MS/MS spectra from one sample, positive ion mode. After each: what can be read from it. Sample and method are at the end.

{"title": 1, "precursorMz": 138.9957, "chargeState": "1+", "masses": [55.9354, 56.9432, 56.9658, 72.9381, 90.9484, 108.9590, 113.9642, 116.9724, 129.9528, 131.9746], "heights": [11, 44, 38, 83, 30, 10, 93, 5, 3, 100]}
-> Reads as inorganic or metal-containing ion. (p = 0.80). RT = 514 s

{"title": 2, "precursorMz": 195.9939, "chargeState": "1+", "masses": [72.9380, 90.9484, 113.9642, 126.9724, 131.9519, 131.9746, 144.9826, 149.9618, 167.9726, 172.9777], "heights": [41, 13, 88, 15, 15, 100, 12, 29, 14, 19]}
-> Reads as inorganic or metal-containing ion. (p = 0.80). RT = 514 s

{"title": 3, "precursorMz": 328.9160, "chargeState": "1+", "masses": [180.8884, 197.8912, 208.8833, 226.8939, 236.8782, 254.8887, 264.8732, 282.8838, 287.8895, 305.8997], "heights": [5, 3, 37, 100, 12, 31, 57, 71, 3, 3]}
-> Reads as inorganic or metal-containing ion. (p = 0.80). RT = 514 s

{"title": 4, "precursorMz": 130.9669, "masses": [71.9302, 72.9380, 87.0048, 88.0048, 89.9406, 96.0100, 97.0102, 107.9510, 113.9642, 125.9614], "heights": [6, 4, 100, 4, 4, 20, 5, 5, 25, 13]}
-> Likely iron adduct ion: FeC2H5NO2+. This scan alone may not settle the call. (p = 0.95). RT = 514 s

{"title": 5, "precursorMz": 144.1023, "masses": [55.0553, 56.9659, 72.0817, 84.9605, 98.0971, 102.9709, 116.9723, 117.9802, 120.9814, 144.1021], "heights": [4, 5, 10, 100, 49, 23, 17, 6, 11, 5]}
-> Ion formula C7H14NO2+; adduct and structure open. Some main peaks are unassigned, so the spectrum may be mixed. RT = 514 s

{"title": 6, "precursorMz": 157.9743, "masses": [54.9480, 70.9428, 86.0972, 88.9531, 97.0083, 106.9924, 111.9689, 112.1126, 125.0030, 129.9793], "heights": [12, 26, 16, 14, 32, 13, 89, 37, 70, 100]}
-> Precursor loses CO to 129.9793, CH2O2 to 111.9689. No confident formula. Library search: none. RT = 514 s

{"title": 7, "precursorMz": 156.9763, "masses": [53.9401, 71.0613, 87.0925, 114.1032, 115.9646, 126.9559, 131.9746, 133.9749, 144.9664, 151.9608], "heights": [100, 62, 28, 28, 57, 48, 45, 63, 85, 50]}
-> Reads as inorganic or metal-containing ion. (p = 0.80). RT = 515 s

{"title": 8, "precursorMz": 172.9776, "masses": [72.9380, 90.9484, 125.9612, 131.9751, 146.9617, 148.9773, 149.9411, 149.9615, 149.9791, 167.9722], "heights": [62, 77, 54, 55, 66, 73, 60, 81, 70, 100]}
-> Reads as inorganic or metal-containing ion. (p = 0.80). RT = 516 s

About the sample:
Species: Solanum tuberosum
Instrument: Orbitrap
Study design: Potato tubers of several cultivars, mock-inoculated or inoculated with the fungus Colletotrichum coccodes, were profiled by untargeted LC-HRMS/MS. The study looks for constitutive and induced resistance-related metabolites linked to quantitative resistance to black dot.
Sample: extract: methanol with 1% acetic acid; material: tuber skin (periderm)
